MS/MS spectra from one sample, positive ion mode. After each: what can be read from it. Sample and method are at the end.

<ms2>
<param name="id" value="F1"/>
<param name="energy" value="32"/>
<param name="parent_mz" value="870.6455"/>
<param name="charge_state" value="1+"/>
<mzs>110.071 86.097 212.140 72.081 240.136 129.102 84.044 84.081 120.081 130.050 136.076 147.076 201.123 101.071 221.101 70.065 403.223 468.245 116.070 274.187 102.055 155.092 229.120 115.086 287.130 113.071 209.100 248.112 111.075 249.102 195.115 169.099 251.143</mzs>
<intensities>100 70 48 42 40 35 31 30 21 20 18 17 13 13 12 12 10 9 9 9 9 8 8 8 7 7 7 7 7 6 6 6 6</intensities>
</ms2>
Fragments with one fitting formula: 155.092 C6H11N4O+, 147.076 C5H11N2O3+, 136.076 C8H10NO+, 130.050 C5H8NO3+, 129.102 C6H13N2O+, 120.081 C8H10N+, 113.071 C5H9N2O+, 110.071 C5H8N3+, 102.055 C4H8NO2+, 101.071 C4H9N2O+, 86.097 C5H12N+, 84.081 C5H10N+, 84.044 C4H6NO+, 72.081 C4H10N+, 70.065 C4H8N+. Formula: undetermined. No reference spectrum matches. The spectrum may be mixed. tR 7.3 min.

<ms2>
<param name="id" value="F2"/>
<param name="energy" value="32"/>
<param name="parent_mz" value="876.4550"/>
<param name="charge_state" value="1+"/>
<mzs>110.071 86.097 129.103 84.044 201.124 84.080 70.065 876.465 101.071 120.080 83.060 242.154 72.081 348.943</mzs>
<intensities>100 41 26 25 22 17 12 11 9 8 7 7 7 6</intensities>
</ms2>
Fragments with one fitting formula: 129.103 C6H13N2O+, 110.071 C5H8N3+, 101.071 C4H9N2O+, 86.097 C5H12N+, 84.080 C5H10N+, 84.044 C4H6NO+, 83.060 C4H7N2+, 72.081 C4H10N+, 70.065 C4H8N+. Formula: undetermined. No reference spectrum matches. tR 7.3 min.

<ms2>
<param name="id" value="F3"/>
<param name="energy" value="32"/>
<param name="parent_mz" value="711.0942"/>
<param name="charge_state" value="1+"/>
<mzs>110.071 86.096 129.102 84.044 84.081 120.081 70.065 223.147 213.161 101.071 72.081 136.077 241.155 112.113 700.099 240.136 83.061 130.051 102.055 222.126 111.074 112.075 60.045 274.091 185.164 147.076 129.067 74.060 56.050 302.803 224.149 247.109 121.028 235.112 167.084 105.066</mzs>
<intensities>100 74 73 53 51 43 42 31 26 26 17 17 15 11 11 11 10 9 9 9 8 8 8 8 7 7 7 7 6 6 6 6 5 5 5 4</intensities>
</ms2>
Fragments with one fitting formula: 129.102 C6H13N2O+, 120.081 C8H10N+, 112.113 C7H14N+, 110.071 C5H8N3+, 102.055 C4H8NO2+, 101.071 C4H9N2O+, 86.096 C5H12N+, 84.081 C5H10N+, 84.044 C4H6NO+, 83.061 C4H7N2+, 74.060 C3H8NO+, 72.081 C4H10N+, 70.065 C4H8N+, 60.045 C2H6NO+, 56.050 C3H6N+. Formula: undetermined. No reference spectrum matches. The spectrum may be mixed. tR 7.3 min.

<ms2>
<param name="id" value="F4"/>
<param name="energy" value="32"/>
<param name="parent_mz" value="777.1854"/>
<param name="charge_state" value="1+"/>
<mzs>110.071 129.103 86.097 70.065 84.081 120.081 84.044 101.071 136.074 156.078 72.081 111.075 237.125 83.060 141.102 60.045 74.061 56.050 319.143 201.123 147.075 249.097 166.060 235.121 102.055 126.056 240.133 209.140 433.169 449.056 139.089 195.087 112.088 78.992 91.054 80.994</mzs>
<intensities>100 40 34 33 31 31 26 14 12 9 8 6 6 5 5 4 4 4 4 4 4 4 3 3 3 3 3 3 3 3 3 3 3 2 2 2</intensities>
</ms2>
Fragments with one fitting formula: 129.103 C6H13N2O+, 120.081 C8H10N+, 110.071 C5H8N3+, 101.071 C4H9N2O+, 86.097 C5H12N+, 84.081 C5H10N+, 84.044 C4H6NO+, 72.081 C4H10N+, 70.065 C4H8N+. Formula: undetermined. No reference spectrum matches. The spectrum may be mixed. tR 7.3 min.

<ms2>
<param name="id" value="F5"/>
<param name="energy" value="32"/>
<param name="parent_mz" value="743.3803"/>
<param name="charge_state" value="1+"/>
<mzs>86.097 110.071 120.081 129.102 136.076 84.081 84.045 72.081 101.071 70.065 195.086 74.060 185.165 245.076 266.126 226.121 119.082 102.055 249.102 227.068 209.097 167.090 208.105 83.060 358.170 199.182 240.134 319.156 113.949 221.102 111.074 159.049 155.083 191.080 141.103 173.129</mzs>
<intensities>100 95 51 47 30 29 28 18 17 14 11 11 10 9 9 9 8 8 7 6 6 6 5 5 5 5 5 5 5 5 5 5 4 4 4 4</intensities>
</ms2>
Fragments with one fitting formula: 136.076 C8H10NO+, 129.102 C6H13N2O+, 120.081 C8H10N+, 119.082 C4H11N2O2+, 110.071 C5H8N3+, 102.055 C4H8NO2+, 101.071 C4H9N2O+, 86.097 C5H12N+, 84.081 C5H10N+, 84.045 C4H6NO+, 83.060 C4H7N2+, 74.060 C3H8NO+, 72.081 C4H10N+, 70.065 C4H8N+. Formula: undetermined. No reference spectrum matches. The spectrum may be mixed. tR 7.3 min.

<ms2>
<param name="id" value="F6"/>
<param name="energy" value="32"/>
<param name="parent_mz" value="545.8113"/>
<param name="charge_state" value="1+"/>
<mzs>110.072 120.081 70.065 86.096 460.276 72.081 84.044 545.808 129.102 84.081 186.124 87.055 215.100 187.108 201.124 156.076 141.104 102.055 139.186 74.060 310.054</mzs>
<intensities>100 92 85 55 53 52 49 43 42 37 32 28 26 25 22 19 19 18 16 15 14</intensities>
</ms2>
Fragments with one fitting formula: 156.076 C6H10N3O2+, 120.081 C8H10N+, 110.072 C5H8N3+, 102.055 C4H8NO2+, 87.055 C3H7N2O+, 86.096 C5H12N+, 84.081 C5H10N+, 84.044 C4H6NO+, 74.060 C3H8NO+, 72.081 C4H10N+, 70.065 C4H8N+. Formula: undetermined. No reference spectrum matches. tR 7.4 min.

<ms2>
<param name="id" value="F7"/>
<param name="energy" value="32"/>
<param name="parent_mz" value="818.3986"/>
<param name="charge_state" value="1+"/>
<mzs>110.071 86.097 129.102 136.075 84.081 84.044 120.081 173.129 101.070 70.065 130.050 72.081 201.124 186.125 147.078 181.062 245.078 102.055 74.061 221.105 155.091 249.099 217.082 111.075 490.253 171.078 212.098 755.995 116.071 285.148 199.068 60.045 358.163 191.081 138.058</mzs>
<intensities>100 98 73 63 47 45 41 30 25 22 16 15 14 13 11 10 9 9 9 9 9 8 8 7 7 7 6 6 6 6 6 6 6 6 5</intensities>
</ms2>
Fragments with one fitting formula: 173.129 C8H17N2O2+, 130.050 C5H8NO3+, 129.102 C6H13N2O+, 120.081 C8H10N+, 116.071 C5H10NO2+, 110.071 C5H8N3+, 102.055 C4H8NO2+, 86.097 C5H12N+, 84.081 C5H10N+, 84.044 C4H6NO+, 74.061 C3H8NO+, 72.081 C4H10N+, 70.065 C4H8N+, 60.045 C2H6NO+. Formula: undetermined. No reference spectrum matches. tR 7.4 min.

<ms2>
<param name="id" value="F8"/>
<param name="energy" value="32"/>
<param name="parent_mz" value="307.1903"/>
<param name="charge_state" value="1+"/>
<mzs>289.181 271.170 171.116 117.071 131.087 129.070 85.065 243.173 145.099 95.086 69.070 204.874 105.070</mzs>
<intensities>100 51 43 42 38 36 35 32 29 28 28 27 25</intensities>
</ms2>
Precursor loses 2 H2O to 271.170, CH2O2 + H2O to 243.173. Fragments with one fitting formula: 129.070 C10H9+, 105.070 C8H9+, 95.086 C7H11+, 85.065 C5H9O+, 69.070 C5H9+. Formula: undetermined. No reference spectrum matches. tR 7.4 min.

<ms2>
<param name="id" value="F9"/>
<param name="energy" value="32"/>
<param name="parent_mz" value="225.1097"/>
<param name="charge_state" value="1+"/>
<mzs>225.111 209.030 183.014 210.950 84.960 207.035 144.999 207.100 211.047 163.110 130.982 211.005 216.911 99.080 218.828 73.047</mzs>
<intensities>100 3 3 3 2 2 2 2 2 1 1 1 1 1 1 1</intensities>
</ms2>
Tentative composition C10H18NaO4+. The call may need more than this one scan. tR 7.4 min.

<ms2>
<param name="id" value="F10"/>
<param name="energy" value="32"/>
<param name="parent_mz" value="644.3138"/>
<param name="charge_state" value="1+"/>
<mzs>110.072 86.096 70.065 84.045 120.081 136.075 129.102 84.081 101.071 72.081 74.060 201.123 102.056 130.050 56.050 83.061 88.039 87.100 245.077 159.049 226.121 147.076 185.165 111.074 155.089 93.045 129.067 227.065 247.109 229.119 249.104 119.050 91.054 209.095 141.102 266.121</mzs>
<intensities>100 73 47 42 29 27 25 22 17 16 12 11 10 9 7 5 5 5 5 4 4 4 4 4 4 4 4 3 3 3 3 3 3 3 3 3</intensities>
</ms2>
Fragments with one fitting formula: 130.050 C5H8NO3+, 129.102 C6H13N2O+, 120.081 C8H10N+, 110.072 C5H8N3+, 102.056 C4H8NO2+, 101.071 C4H9N2O+, 86.096 C5H12N+, 84.081 C5H10N+, 84.045 C4H6NO+, 83.061 C4H7N2+, 74.060 C3H8NO+, 72.081 C4H10N+, 70.065 C4H8N+, 56.050 C3H6N+. Ranked ion formulas (unconfirmed): C28H46N5O12+ (95% of fragment height). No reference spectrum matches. The spectrum may be mixed. tR 7.4 min.

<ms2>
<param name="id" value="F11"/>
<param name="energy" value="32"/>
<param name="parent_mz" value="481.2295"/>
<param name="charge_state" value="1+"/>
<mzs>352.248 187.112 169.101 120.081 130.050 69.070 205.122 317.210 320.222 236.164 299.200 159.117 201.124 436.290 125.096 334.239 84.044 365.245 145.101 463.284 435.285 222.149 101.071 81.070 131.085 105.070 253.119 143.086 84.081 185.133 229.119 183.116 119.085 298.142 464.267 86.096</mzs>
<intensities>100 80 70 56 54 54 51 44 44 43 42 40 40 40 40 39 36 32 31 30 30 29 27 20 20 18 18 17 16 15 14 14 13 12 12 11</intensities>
<ann>"" "C13H15O+" "C13H13+" "C8H10N+" "C5H8NO3+" "C5H9+" "C13H17O2+" "C20H29O3+ loss of C2H4N4O5" "C19H30NO3+ loss of C3H3N3O5" "C14H22NO2+" "C20H27O2+ loss of C2H6N4O6" "C12H15+" "C9H17N2O3+" "" "C8H13O+" "C20H32NO3+ loss of C2HN3O5" "C4H6NO+" "C20H33N2O4+ loss of C2N2O4" "C11H13+" "" "" "C13H20NO2+" "C4H9N2O+" "C6H9+" "C10H11+" "C8H9+" "C12H17N2O4+" "C11H11+" "C5H10N+" "C14H17+" "C10H17N2O4+" "C14H15+" "C9H11+" "C16H18N4O2+•" "" "C5H12N+"</ann>
</ms2>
Likely formula C22H32N4O8 ([M+H]+, ion C22H33N4O8+). A better scan would help confirm this. The spectrum may be mixed. tR 7.4 min.

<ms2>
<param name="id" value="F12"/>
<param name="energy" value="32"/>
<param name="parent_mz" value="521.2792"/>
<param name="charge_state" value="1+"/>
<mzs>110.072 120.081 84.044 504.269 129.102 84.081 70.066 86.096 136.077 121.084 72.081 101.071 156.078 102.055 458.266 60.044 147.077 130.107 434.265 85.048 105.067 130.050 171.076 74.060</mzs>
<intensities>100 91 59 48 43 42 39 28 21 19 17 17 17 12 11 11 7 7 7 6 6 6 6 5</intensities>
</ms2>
Fragments with one fitting formula: 147.077 C5H11N2O3+, 130.050 C5H8NO3+, 129.102 C6H13N2O+, 120.081 C8H10N+, 110.072 C5H8N3+, 102.055 C4H8NO2+, 101.071 C4H9N2O+, 86.096 C5H12N+, 84.081 C5H10N+, 84.044 C4H6NO+, 74.060 C3H8NO+, 72.081 C4H10N+, 70.066 C4H8N+, 60.044 C2H6NO+. Ranked ion formulas (unconfirmed): C26H41N4O5S+ (79% of fragment height). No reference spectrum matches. tR 7.5 min.

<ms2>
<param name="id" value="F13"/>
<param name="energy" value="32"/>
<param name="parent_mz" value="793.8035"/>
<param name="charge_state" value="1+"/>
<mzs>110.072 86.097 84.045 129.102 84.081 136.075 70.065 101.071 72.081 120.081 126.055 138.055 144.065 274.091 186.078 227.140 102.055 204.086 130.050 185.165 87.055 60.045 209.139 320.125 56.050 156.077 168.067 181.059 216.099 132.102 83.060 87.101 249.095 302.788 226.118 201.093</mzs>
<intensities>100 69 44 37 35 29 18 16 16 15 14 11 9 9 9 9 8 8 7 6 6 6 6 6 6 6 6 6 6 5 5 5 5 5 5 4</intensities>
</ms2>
Fragments with one fitting formula: 156.077 C6H10N3O2+, 144.065 C6H10NO3+, 138.055 C7H8NO2+, 132.102 C6H14NO2+, 130.050 C5H8NO3+, 129.102 C6H13N2O+, 126.055 C6H8NO2+, 120.081 C8H10N+, 110.072 C5H8N3+, 102.055 C4H8NO2+, 101.071 C4H9N2O+, 87.055 C3H7N2O+, 86.097 C5H12N+, 84.081 C5H10N+, 84.045 C4H6NO+, 83.060 C4H7N2+, 72.081 C4H10N+, 70.065 C4H8N+, 60.045 C2H6NO+, 56.050 C3H6N+. Formula: undetermined. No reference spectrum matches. The spectrum may be mixed. tR 7.5 min.

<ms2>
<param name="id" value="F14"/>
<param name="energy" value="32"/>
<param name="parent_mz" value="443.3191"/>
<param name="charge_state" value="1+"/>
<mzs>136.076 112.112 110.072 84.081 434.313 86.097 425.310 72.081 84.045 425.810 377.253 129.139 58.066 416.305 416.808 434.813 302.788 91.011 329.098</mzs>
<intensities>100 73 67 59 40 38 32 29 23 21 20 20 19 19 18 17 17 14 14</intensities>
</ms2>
Fragments with one fitting formula: 136.076 C8H10NO+, 129.139 C7H17N2+, 112.112 C7H14N+, 86.097 C5H12N+, 84.081 C5H10N+, 84.045 C4H6NO+, 72.081 C4H10N+, 58.066 C3H8N+. Formula: undetermined. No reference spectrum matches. tR 7.6 min.

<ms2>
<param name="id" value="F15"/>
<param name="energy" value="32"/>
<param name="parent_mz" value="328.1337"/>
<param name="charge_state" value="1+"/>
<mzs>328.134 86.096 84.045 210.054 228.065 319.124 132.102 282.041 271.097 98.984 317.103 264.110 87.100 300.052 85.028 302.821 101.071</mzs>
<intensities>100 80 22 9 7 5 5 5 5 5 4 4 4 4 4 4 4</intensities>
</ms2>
Fragments with one fitting formula: 132.102 C6H14NO2+, 86.096 C5H12N+, 84.045 C4H6NO+. Ranked ion formulas (unconfirmed): C22H18NO2+ (36% of fragment height). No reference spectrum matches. tR 7.6 min.

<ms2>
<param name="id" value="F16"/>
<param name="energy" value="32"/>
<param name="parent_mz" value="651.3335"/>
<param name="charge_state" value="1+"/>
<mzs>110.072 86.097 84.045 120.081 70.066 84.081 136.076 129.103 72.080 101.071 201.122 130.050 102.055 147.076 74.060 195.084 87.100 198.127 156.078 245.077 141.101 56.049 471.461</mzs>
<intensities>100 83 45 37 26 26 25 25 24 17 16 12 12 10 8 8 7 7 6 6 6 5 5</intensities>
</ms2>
Fragments with one fitting formula: 136.076 C8H10NO+, 130.050 C5H8NO3+, 129.103 C6H13N2O+, 120.081 C8H10N+, 110.072 C5H8N3+, 102.055 C4H8NO2+, 101.071 C4H9N2O+, 86.097 C5H12N+, 84.081 C5H10N+, 84.045 C4H6NO+, 74.060 C3H8NO+, 72.080 C4H10N+, 70.066 C4H8N+, 56.049 C3H6N+. Formula: undetermined. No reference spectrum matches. The spectrum may be mixed. tR 7.6 min.

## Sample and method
Species: Homo sapiens
Acquired on: Thermo Q Exactive HF-X Orbitrap
Sample: birth outcome: Not-live birth; material: seminal plasma; clinical group: normal semen quality; seminal quality: NSQ; chromatography: Reversed phase; Acquity UPLC HSS T3 C18 (100 x 2.1mm, 1.8um)
Project: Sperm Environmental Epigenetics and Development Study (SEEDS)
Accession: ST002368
